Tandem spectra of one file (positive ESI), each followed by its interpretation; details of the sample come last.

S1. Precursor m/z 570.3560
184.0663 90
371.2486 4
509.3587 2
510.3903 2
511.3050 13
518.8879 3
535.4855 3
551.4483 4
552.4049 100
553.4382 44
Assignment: Tentative composition C30H53NO7P+. A better scan would help confirm this. Some main peaks are unassigned, so the spectrum may be mixed. Elutes at 410 s.

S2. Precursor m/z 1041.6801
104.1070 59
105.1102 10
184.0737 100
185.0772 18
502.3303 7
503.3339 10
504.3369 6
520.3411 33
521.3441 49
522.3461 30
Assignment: Tentative composition C52H101N2O14P2+. What was isolated is the M+2 isotope of that ion. Confidence 0.77. Elutes at 414 s.

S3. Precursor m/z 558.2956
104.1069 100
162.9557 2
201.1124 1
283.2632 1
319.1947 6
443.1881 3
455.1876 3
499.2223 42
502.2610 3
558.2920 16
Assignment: Probably LPC 18:2, C26H50NO7P, as [M+K]+. This ion alone may not settle the call. Confidence 0.78. Elutes at 416 s.
Peak assignments: 558.2920 C26H50KNO7P+ (precursor); 499.2223 C23H41KO7P+ (C3H9N lost); 104.1069 C5H14NO+

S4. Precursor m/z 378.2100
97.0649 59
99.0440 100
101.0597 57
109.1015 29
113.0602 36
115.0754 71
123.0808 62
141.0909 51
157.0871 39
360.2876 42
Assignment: Tentative composition C17H32NO8+. A better scan would help confirm this. Confidence 0.66. Elutes at 419 s.
Peak assignments: 157.0871 C8H13O3+; 141.0909 C8H13O2+; 123.0808 C8H11O+; 115.0754 C6H11O2+; 113.0602 C6H9O2+; 109.1015 C8H13+; 101.0597 C5H9O2+; 99.0440 C5H7O2+; 97.0649 C6H9O+

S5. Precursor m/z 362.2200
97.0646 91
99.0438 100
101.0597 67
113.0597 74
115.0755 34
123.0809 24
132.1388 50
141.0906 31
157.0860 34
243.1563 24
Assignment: Low-mass fragments fit 132.1388 C7H18NO+, 123.0809 C8H11O+, 115.0755 C6H11O2+. Elutes at 420 s.

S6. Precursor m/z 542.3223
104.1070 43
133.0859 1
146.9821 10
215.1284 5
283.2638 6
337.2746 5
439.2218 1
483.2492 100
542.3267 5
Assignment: Likely formula C26H50NO7P ([M+Na]+, ion C26H50NNaO7P+). Likely class: Glycerophospholipids. Confidence 0.96. Elutes at 424 s.
Peak assignments: 542.3267 C26H50NNaO7P+ (precursor); 483.2492 C23H41NaO7P+ (C3H9N lost); 337.2746 C21H37O3+; 283.2638 C18H35O2+; 215.1284 C11H19O4+; 146.9821 C2H5NaO4P+; 104.1070 C5H14NO+

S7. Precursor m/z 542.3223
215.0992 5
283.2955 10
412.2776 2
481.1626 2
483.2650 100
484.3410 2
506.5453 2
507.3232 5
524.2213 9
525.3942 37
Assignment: Composition C26H50NNaO7P+; not identified further. A better scan would help confirm this. Some main peaks are unassigned, so the spectrum may be mixed. Elutes at 424 s.

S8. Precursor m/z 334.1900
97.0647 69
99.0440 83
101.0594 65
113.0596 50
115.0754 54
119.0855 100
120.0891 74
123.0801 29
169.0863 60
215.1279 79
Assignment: Low-mass fragments fit 119.0855 C9H11+. Elutes at 427 s.

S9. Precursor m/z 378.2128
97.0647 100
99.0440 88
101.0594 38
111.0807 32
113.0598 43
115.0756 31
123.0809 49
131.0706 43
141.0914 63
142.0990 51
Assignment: Tentative composition C17H32NO8+. A better scan would help confirm this. Confidence 0.69. Elutes at 430 s.
Peak assignments: 141.0914 C8H13O2+; 131.0706 C6H11O3+; 123.0809 C8H11O+; 115.0756 C6H11O2+; 113.0598 C6H9O2+; 111.0807 C7H11O+; 101.0594 C5H9O2+; 99.0440 C5H7O2+; 97.0647 C6H9O+

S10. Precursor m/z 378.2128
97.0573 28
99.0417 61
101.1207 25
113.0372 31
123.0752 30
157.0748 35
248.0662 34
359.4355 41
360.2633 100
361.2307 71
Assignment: Tentative composition C17H32NO8+. A better scan would help confirm this. Elutes at 430 s.

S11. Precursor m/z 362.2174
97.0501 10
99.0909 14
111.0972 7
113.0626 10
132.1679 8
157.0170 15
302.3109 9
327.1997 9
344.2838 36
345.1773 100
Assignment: Composition C17H32NO7+; not identified further. A better scan would help confirm this. Elutes at 431 s.

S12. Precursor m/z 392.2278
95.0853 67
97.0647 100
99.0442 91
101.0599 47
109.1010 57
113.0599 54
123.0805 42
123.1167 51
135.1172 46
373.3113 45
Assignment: Tentative composition C18H34NO8+. Confidence 0.83. Elutes at 435 s.
Peak assignments: 135.1172 C10H15+; 123.1167 C9H15+; 123.0805 C8H11O+; 113.0599 C6H9O2+; 109.1010 C8H13+; 101.0599 C5H9O2+; 99.0442 C5H7O2+; 97.0647 C6H9O+; 95.0853 C7H11+

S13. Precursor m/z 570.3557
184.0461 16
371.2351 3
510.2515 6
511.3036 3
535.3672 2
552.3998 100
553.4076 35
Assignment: Tentative composition C30H53NO7P+. A better scan would help confirm this. Some main peaks are unassigned, so the spectrum may be mixed. Elutes at 441 s.

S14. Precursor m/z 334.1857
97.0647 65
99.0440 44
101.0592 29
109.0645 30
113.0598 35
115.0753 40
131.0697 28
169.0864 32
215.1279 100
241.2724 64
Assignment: Likely formula C15H24O7 ([M+NH4]+, ion C15H28NO7+). A better scan would help confirm this. Confidence 0.75. Elutes at 442 s.
Peak assignments: 215.1279 C11H19O4+; 169.0864 C9H13O3+; 131.0697 C6H11O3+; 115.0753 C6H11O2+; 113.0598 C6H9O2+; 109.0645 C7H9O+; 101.0592 C5H9O2+; 99.0440 C5H7O2+; 97.0647 C6H9O+

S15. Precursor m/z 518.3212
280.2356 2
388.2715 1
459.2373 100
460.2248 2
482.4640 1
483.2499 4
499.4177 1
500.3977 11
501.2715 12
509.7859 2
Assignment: Composition C24H50NNaO7P+; not identified further. A better scan would help confirm this. Elutes at 446 s.

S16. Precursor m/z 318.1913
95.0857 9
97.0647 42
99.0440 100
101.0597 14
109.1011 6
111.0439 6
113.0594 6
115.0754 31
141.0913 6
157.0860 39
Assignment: Likely formula C15H24O6 ([M+NH4]+, ion C15H28NO6+). Confidence 0.87. Elutes at 449 s.
Ranked candidates for C15H24O6 [M+NH4]+: CC=COC1C(C2COC(C)(C)O2)OC2OC(C)(C)OC21 (0.11); something else (0.89)
Peak assignments: 157.0860 C8H13O3+; 141.0913 C8H13O2+; 115.0754 C6H11O2+; 113.0594 C6H9O2+; 111.0439 C6H7O2+; 109.1011 C8H13+; 101.0597 C5H9O2+; 99.0440 C5H7O2+; 97.0647 C6H9O+; 95.0857 C7H11+

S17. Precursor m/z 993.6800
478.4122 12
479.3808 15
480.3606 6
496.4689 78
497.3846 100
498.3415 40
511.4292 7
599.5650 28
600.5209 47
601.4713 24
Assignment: Tentative composition C48H101N2O14P2+. What was isolated is the M+2 isotope of that ion. Confidence 0.83. Elutes at 454 s.

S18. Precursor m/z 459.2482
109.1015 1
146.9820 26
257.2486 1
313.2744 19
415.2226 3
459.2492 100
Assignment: [M+Na]+ of C21H41O7P; a weak lead is C=COP(=O)(O)OCC(O)COC(=O)CCCCCCCCCCCCCCC or something close to it. Likely class: Glycerophospholipids. Confidence 0.51. Elutes at 461 s.
Ranked candidates for C21H41O7P [M+Na]+: C=COP(=O)(O)OCC(O)COC(=O)CCCCCCCCCCCCCCC (0.25); CCCCCCCCCCCCCCCC(=O)OCC(O)COP1(=O)OCCO1 (in silico) (0.10); something else (0.65)
Peak assignments: 459.2492 C21H41NaO7P+ (precursor); 415.2226 C19H37NaO6P+ (C2H4O lost); 313.2744 C19H37O3+; 146.9820 C2H5NaO4P+

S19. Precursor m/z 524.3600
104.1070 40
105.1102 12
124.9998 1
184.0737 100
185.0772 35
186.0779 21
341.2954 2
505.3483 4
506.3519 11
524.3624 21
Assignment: Tentative composition C26H53NO7P+. What was isolated is the M+2 isotope of that ion. Confidence 0.80. Elutes at 465 s.

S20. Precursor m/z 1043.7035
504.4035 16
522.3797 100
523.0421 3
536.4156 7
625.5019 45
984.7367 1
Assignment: Composition C52H105N2O14P2+; not identified further. A better scan would help confirm this. Some main peaks are unassigned, so the spectrum may be mixed. Elutes at 469 s.

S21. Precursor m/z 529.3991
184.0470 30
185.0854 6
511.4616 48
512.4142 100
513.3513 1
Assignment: Tentative composition C32H53N2O4+. A better scan would help confirm this. Some main peaks are unassigned, so the spectrum may be mixed. Elutes at 472 s.

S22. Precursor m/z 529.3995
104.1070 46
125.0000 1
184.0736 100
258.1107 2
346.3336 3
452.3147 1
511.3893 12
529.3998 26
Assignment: Candidate ion formulas, none certain: C32H53N2O4+, score 0.83; C25H58N2O7P+, score 0.15. If right, neutral C32H52N2O4, [M+H]+. If C32H53N2O4+: peaks explained: 511.3893 C32H51N2O3+, 104.1070 C5H14NO+. Mass differences fit H2O to 511.3893. Elutes at 475 s.

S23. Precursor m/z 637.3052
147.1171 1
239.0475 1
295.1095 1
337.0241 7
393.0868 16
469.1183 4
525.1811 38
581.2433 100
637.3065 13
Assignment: Tentative composition C33H51O8P2+. This ion alone may not settle the call. Confidence 0.67. Elutes at 481 s.
Peak assignments: 637.3065 C33H51O8P2+ (precursor); 581.2433 C29H43O8P2+ (C4H8 lost); 525.1811 C25H35O8P2+; 469.1183 C21H27O8P2+; 393.0868 C15H23O8P2+; 337.0241 C11H15O8P2+

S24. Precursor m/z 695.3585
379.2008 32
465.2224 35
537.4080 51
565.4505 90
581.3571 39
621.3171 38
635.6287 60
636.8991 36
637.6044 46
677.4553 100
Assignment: Tentative composition C35H57N2O8P2+. This ion alone may not settle the call. Elutes at 485 s.

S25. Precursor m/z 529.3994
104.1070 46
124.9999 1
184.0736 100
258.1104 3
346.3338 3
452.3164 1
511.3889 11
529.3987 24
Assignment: Candidate ion formulas, none certain: C25H58N2O7P+, score 0.17. Mass differences fit H2O to 511.3889. Low-mass fragments fit 104.1070 C5H14NO+. Possible markers: 104.1070 (choline). Elutes at 485 s.

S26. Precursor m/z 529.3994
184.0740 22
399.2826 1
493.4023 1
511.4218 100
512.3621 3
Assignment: Tentative composition C32H53N2O4+. Some main peaks are unassigned, so the spectrum may be mixed. Elutes at 485 s.

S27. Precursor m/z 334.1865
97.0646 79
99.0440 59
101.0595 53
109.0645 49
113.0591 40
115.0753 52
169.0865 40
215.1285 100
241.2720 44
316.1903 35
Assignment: Tentative composition C15H28NO7+. The call may need more than this one scan. Confidence 0.80. Elutes at 491 s.
Peak assignments: 215.1285 C11H19O4+; 169.0865 C9H13O3+; 115.0753 C6H11O2+; 113.0591 C6H9O2+; 109.0645 C7H9O+; 101.0595 C5H9O2+; 99.0440 C5H7O2+; 97.0646 C6H9O+

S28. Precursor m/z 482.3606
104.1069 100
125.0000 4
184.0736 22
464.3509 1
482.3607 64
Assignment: Probably LPC O-16:0, C24H52NO6P, as [M+H]+. Confidence 0.84. Elutes at 494 s.
Peak assignments: 482.3607 C24H53NO6P+ (precursor); 184.0736 C5H15NO4P+; 125.0000 C2H6O4P+; 104.1069 C5H14NO+

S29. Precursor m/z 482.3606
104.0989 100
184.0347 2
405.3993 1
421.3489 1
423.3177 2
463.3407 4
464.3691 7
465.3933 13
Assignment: Composition C24H53NO6P+; not identified further. A better scan would help confirm this. Some main peaks are unassigned, so the spectrum may be mixed. Elutes at 494 s.

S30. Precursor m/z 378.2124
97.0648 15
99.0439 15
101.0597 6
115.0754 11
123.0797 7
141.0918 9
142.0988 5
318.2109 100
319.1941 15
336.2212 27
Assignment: Tentative composition C17H32NO8+. The call may need more than this one scan. Elutes at 498 s.

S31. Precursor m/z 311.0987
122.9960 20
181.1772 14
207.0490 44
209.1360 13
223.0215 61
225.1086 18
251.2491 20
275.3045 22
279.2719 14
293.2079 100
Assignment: Likely siloxane background ion. A better scan would help confirm this. Confidence 0.93. Elutes at 502 s.

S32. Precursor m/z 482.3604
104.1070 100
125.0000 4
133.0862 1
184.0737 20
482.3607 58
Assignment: Probably LPC O-16:0, C24H52NO6P, as [M+H]+. Confidence 0.84. Elutes at 502 s.
Peak assignments: 482.3607 C24H53NO6P+ (precursor); 184.0737 C5H15NO4P+; 104.1070 C5H14NO+

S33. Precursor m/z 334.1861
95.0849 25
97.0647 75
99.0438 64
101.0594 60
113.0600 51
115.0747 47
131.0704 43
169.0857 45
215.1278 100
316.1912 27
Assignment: Tentative composition C15H28NO7+. The call may need more than this one scan. Confidence 0.82. Elutes at 503 s.
Peak assignments: 215.1278 C11H19O4+; 169.0857 C9H13O3+; 131.0704 C6H11O3+; 115.0747 C6H11O2+; 113.0600 C6H9O2+; 101.0594 C5H9O2+; 99.0438 C5H7O2+; 97.0647 C6H9O+; 95.0849 C7H11+

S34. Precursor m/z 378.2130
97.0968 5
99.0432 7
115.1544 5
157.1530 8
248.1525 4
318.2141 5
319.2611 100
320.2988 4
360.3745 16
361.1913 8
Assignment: Tentative composition C17H32NO8+. A better scan would help confirm this. Some main peaks are unassigned, so the spectrum may be mixed. Elutes at 508 s.

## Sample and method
Mass spectrometer: LTQ Velos ETD
Run type: pooled QC
Method: LC-MS/MS lipidomics positive mode
Dataset: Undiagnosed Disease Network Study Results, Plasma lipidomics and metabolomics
